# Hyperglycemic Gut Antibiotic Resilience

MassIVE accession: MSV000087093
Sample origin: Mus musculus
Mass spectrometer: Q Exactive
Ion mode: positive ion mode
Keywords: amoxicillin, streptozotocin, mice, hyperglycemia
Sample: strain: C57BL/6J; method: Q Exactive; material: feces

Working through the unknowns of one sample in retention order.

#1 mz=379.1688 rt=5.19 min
69.0698|41 [C5H9+]  81.0699|43 [C6H9+]  84.0807|42 [C5H10N+]  91.0541|42 [C7H7+]  174.0916|92 [C11H12NO+]  188.1074|48 [C12H14NO+ (C7H13NO3S lost)]  202.1226|999 [C13H16NO+ (C6H11NO3S lost)]  216.1379|181 [C14H18NO+ (C5H9NO3S lost)]  217.1465|149 [C14H19NO+•]  234.0944|40 [C13H16NOS+ (C6H11NO3 lost)]  299.0550|142  379.1670|107 [C19H27N2O4S+ precursor]
Interpretation: Best ion formula, uncertain: C19H27N2O4S+. Another ion of the same compound would help confirm this. (p = 0.56)

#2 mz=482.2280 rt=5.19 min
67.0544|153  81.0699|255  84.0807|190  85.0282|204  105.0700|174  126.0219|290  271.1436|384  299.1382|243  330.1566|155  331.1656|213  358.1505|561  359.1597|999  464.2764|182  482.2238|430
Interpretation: Fragments with one fitting formula: 105.0700 C8H9+, 85.0282 C4H5O2+, 84.0807 C5H10N+, 81.0699 C6H9+, 67.0544 C5H7+. Often a marker: 84.0807 (lysine or pipecolate immonium); isomers are possible.

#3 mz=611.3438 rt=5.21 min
124.0757|168 [C7H10NO+]  126.0219|276  138.0911|65 [C8H12NO+]  164.0705|57 [C9H10NO2+]  180.1018|999 [C10H14NO2+]  208.0636|77  303.1700|398 [C17H23N2O3+]  317.2252|61 [C24H29+]  335.2362|160 [C24H31O+]  460.2514|122 [C32H32N2O+•]  478.2617|323 [C32H34N2O2+•]  496.2726|86  514.2831|178 [C32H38N2O4+•]  531.3102|55
Interpretation: Best ion formula, uncertain: C33H47N4O7+. Another ion of the same compound would help confirm this. (p = 0.60)

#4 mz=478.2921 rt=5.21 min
60.0809|84 [C3H10N+]  86.0963|211 [C5H12N+]  104.1069|999 [C5H14NO+]  124.9998|122 [C2H6O4P+]  126.0219|95  184.0733|249 [C5H15NO4P+]
Interpretation: Ion C23H45NO7P+, likely [M+H]+ of C23H44NO7P; structure open. Class: Glycerophospholipids. (p = 0.83)

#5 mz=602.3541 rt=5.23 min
81.0700|209 [C6H9+]  86.0963|193  93.0699|136 [C7H9+]  116.0706|165  119.0856|143 [C9H11+]  120.0809|335  133.1008|134 [C10H13+]  135.1170|156 [C10H15+]  145.1012|138 [C11H13+]  147.1165|155 [C11H15+]  159.1167|289 [C12H15+]  337.2522|156  355.2626|999  373.2734|810 [C24H37O3+]
Interpretation: Composition C30H52NO11+; not identified further. Class: Steroids and steroid derivatives. (p = 1.00)

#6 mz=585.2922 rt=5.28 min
70.0651|350 [C4H8N+]  74.0600|52 [C3H8NO+]  116.0706|845 [C5H10NO2+]  120.0808|999 [C8H10N+]  154.0862|91 [C8H12NO2+]  166.0862|70 [C9H12NO2+]  182.0812|272 [C9H12NO3+]  251.1387|50 [C13H19N2O3+]  263.1385|290 [C14H19N2O3+]  295.1649|257 [C15H23N2O4+]  323.1595|178 [C16H23N2O5+]  470.2281|50 [C25H32N3O6+ (C5H9NO2 lost)]
Interpretation: Ion C30H41N4O8+, likely [M+H]+ of C30H40N4O8; structure open. Class: Carboxylic acids and derivatives. (p = 0.89)

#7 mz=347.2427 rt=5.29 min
55.0544|188 [C4H7+]  67.0543|360 [C5H7+]  69.0699|189 [C5H9+]  79.0541|224 [C6H7+]  81.0698|451 [C6H9+]  91.0542|195 [C7H7+]  93.0699|280 [C7H9+]  95.0855|334 [C7H11+]  105.0698|144 [C8H9+]  107.0855|166 [C8H11+]  109.1012|234 [C8H13+]  121.1013|170 [C9H13+]  275.2003|607 [C18H27O2+ (H8O4 lost)]  293.2109|999 [C18H29O3+ (3 H2O lost)]
Interpretation: Ion C18H35O6+, likely [M+H]+ of C18H34O6; structure open. Class: Fatty Acyls. (p = 0.98).
Structure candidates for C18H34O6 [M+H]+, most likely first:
- 0.30 Phloionic acid, O=C(O)CCCCCCCC(O)C(O)CCCCCCCC(=O)O
- 0.70 none of these

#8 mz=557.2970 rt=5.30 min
70.0653|248 [C4H8N+]  86.0963|340 [C5H12N+]  94.0648|172 [C6H8N+]  110.0599|138 [C6H8NO+]  116.0705|758 [C5H10NO2+]  120.0808|852 [C8H10N+]  136.0756|492 [C8H10NO+]  154.0862|999 [C8H12NO2+]  181.0972|261 [C9H13N2O2+]  249.1592|201 [C14H21N2O2+]  263.1388|759 [C14H19N2O3+]  267.1700|347 [C14H23N2O3+]  277.1542|155 [C15H21N2O3+]  295.1649|766 [C15H23N2O4+]
Interpretation: Ion C29H41N4O7+, likely [M+H]+ of C29H40N4O7; structure open. (p = 0.86)

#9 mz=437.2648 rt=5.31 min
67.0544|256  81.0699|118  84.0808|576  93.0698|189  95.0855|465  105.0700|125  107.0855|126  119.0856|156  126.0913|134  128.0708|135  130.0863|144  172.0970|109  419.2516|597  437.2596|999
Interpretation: Tentative formulas, best first: C23H37N2O6+ 0.80. The first would be C23H36N2O6 as [M+H]+. If C23H37N2O6+: peaks explained: 419.2516 C23H35N2O5+, 172.0970 C8H14NO3+, 130.0863 C6H12NO2+, 128.0708 C6H10NO2+, 126.0913 C7H12NO+, 119.0856 C9H11+, 107.0855 C8H11+, 105.0700 C8H9+, 95.0855 C7H11+, 93.0698 C7H9+, 84.0808 C5H10N+, 81.0699 C6H9+, 67.0544 C5H7+.

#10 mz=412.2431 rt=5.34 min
55.0545|55 [C4H7+]  67.0543|91 [C5H7+]  69.0700|93 [C5H9+]  70.0651|380 [C4H8N+]  81.0699|98 [C6H9+]  85.0284|66 [C4H5O2+]  86.0964|999 [C5H12N+]  91.0544|75 [C7H7+]  93.0699|84 [C7H9+]  95.0856|75 [C7H11+]  105.0699|55 [C8H9+]  116.0706|842 [C5H10NO2+]  119.0855|55 [C9H11+]  131.0859|67 [C10H11+]
Interpretation: Best ion formula, uncertain: C20H34N3O6+. (p = 0.59)

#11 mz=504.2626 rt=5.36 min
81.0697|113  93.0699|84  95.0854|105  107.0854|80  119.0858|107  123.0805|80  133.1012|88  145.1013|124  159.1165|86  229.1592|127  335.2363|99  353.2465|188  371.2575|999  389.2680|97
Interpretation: Composition C24H42NO8S+; not identified further. Much of the strong signal is not assigned to this ion.

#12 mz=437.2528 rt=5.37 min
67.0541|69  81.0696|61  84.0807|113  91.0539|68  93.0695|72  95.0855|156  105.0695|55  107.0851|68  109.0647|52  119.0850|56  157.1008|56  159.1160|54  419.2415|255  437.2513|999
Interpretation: Precursor loses H2O to 419.2415. Fragments with one fitting formula: 159.1160 C12H15+, 157.1008 C12H13+, 119.0850 C9H11+, 107.0851 C8H11+, 105.0695 C8H9+, 95.0855 C7H11+, 93.0695 C7H9+, 91.0539 C7H7+, 84.0807 C5H10N+, 81.0696 C6H9+, 67.0541 C5H7+. Often a marker: 91.0539 (benzyl or tropylium), 84.0807 (lysine or pipecolate immonium); isomers are possible. Tentative formulas, best first: C23H34N4NaO3+ 0.08.

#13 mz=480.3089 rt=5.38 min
60.0810|106 [C3H10N+]  81.0699|58 [C6H9+]  85.0284|82 [C4H5O2+]  86.0964|215 [C5H12N+]  104.1069|999 [C5H14NO+]  105.0697|61 [C8H9+]  119.0856|53 [C9H11+]  124.9998|130 [C2H6O4P+]  126.0219|238  145.1012|48 [C11H13+]  157.1012|50 [C12H13+]  184.0732|273 [C5H15NO4P+]  337.2515|116 [C17H38O4P+ (C6H9NO3 lost)]  462.2657|241
Interpretation: Tentatively the lipid LPC 15:1 (C23H46NO7P, [M+H]+). (p = 0.78)

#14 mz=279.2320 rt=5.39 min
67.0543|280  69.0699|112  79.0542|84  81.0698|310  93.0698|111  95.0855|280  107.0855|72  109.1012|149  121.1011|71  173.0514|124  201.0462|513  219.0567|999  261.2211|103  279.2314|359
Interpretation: Composition C18H31O2+; not identified further.

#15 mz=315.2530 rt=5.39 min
55.0545|230 [C4H7+]  67.0543|510 [C5H7+]  69.0699|363 [C5H9+]  79.0542|196 [C6H7+]  81.0698|764 [C6H9+]  93.0699|300 [C7H9+]  95.0855|682 [C7H11+]  107.0855|214 [C8H11+]  109.1012|321 [C8H13+]  121.1012|263 [C9H13+ (C9H22O4 lost)]  203.1277|174 [C10H19O4+ (C8H16 lost)]  261.2211|190 [C18H29O+ (3 H2O lost)]  279.2315|999 [C18H31O2+ (2 H2O lost)]  297.2427|194 [C18H33O3+ (H2O lost)]
Interpretation: Tentatively the lipid FA 18:1;O2 (C18H34O4, [M+H]+). (p = 0.55)

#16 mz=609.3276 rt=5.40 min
55.0544|86 [C4H7+]  108.0807|680 [C7H10N+]  124.0756|115 [C7H10NO+]  150.0913|867 [C9H12NO+]  168.1016|999 [C9H14NO2+]  180.1018|310 [C10H14NO2+]  209.1321|107 [C16H17+]  231.1489|94 [C14H19N2O+]  273.1600|175 [C16H21N2O2+]  275.1761|92 [C16H23N2O2+]  291.1698|592 [C16H23N2O3+]  293.1853|410 [C16H25N2O3+]  303.1692|182 [C17H23N2O3+]  591.3156|171 [C33H43N4O6+ (H2O lost)]
Interpretation: Ion C33H45N4O7+, likely [M+H]+ of C33H44N4O7; structure open. Class: Tetrapyrroles and derivatives. This scan alone may not settle the call. (p = 0.80).
Structure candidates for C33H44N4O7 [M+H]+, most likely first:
- 0.22 CCC1=C(C)C(Cc2[nH]c(Cc3[nH]c(CC4NC(=O)C(C)=C4CCO)c(C)c3CCC(=O)O)c(CCC(=O)O)c2C)NC1=O
- 0.03 CC=C1C(=O)NC(Cc2[nH]c(Cc3[nH]c(=CC4NC(=O)C(C)C4CC)c(=CO)c3CCC(=O)O)c(CCC(=O)O)c2C)C1C
- 0.03 CCC1C(=O)NC(Cc2[nH]c(Cc3[nH]c(C=C4NC(=O)C(C)C4CC)c(C)c3CCC(=O)O)c(CCC(=O)O)c2C)C1=CO
- 0.72 none of these

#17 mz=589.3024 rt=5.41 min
86.0964|127 [C5H12N+]  120.0808|127 [C8H10N+]  178.0858|121 [C10H12NO2+]  180.1024|119 [C10H14NO2+]  297.1230|361 [C17H17N2O3+]  299.1393|158 [C17H19N2O3+]  343.1642|554 [C19H23N2O4+]  346.1916|135 [C22H24N3O+]  420.2263|146 [C25H30N3O3+ (C8H11NO3 lost)]  421.2336|148 [C22H33N2O6+ (C11H8N2 lost)]  450.2000|191 [C25H28N3O5+ (C8H13NO lost)]  464.2178|865 [C26H30N3O5+ (C7H11NO lost)]  465.2216|163  589.3005|999 [C33H41N4O6+ precursor]
Interpretation: Ion C33H41N4O6+, likely [M+H]+ of C33H40N4O6; structure open. Class: Tetrapyrroles and derivatives. (p = 0.87).
Structure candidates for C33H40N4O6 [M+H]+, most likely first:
- 0.12 CC=C1C(=Cc2[nH]c(C=C3N=C(CC4NC(=O)C(CC)=C4C)C(C)=C3CCC(=O)O)c(CCC(=O)O)c2C)NC(=O)C1C (in silico)
- 0.88 none of these

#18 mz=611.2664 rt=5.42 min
126.0202|578  157.0989|92  180.0995|999  183.1142|94  208.0606|125 [C10H10NO4+]  209.1293|120 [C11H17N2O2+]  303.1670|127  317.2227|101 [C19H29N2O2+]  335.2321|319 [C19H31N2O3+]  460.2448|259  478.2548|667  496.2653|196  514.2761|345  531.3002|119 [C26H45NO10+•]
Interpretation: Ion C26H47N2O10S2+, likely [M+NH4]+ of C26H43NO10S2; structure open. (p = 0.83).
Structure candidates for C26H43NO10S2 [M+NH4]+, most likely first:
- 0.06 CC(CCC(=O)NCCS(=O)(=O)O)C1CCC2C3C(=O)CC4CC(OS(=O)(=O)O)CCC4(C)C3CC(O)C12C (in silico)
- 0.04 CC(CCC(=O)NCCS(=O)(=O)O)C1CCC2C3C(OS(=O)(=O)O)CC4CC(=O)CCC4(C)C3CC(O)C12C (in silico)
- 0.90 none of these

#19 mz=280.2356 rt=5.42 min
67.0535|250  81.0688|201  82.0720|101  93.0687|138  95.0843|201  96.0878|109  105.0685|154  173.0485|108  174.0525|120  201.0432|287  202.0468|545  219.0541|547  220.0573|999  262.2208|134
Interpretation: Best ion formula, uncertain: C18H31O2+. The selected precursor is its M+1 isotope peak.

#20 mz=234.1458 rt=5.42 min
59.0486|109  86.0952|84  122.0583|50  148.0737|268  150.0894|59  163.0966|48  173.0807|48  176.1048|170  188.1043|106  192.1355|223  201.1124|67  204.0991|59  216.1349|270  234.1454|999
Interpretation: Precursor loses H2O to 216.1349, C2H2O to 192.1355, C2H6O to 188.1043. Fragments with one fitting formula: 59.0486 C3H7O+.

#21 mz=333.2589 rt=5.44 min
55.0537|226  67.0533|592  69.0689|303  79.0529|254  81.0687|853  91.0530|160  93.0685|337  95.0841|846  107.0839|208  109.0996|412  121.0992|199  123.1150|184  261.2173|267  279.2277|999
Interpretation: Precursor loses 3 H2O to 279.2277. Fragments with one fitting formula: 69.0689 C5H9+, 55.0537 C4H7+.

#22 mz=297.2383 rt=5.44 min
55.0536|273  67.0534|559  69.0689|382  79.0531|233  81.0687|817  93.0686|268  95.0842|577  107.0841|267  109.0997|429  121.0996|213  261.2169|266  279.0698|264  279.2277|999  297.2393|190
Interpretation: Precursor loses H2O to 279.2277, 2 H2O to 261.2169. Fragments with one fitting formula: 69.0689 C5H9+, 67.0534 C5H7+, 55.0536 C4H7+.

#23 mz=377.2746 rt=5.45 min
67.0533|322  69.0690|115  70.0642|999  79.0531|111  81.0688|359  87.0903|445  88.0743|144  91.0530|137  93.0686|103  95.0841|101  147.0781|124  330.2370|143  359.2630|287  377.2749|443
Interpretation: Precursor loses H2O to 359.2630. Fragments with one fitting formula: 70.0642 C4H8N+, 69.0690 C5H9+, 67.0533 C5H7+. Often a marker: 70.0642 (proline immonium); isomers are possible.

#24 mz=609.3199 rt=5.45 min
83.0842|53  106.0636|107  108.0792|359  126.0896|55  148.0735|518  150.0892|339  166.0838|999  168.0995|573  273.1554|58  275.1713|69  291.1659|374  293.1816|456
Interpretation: Best ion formula, uncertain: C33H43N4O7+. The selected precursor is its M+2 isotope peak. (p = 0.78)

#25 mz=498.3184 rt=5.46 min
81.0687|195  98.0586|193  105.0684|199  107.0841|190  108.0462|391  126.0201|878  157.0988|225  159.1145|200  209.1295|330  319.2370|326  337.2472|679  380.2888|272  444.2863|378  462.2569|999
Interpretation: Composition C23H49NO8P+; not identified further. Another ion of the same compound would help confirm this.

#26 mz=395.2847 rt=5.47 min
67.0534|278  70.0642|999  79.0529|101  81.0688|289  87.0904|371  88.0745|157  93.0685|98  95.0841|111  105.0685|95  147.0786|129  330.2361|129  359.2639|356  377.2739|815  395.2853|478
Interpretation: Precursor loses H2O to 377.2739, 2 H2O to 359.2639. Fragments with one fitting formula: 70.0642 C4H8N+, 67.0534 C5H7+. Often a marker: 70.0642 (proline immonium); isomers are possible.

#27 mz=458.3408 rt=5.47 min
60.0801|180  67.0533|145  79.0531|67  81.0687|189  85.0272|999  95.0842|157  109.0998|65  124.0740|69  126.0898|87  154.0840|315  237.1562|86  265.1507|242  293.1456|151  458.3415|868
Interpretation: Fragments with one fitting formula: 60.0801 C3H10N+.

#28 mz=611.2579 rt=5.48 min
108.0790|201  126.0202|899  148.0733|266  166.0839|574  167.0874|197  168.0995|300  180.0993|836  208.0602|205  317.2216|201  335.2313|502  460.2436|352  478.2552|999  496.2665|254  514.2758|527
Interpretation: Not annotated.

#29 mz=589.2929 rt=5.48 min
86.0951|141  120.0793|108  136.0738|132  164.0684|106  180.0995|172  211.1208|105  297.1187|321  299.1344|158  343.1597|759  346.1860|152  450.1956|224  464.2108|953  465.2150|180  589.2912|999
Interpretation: Unknown.
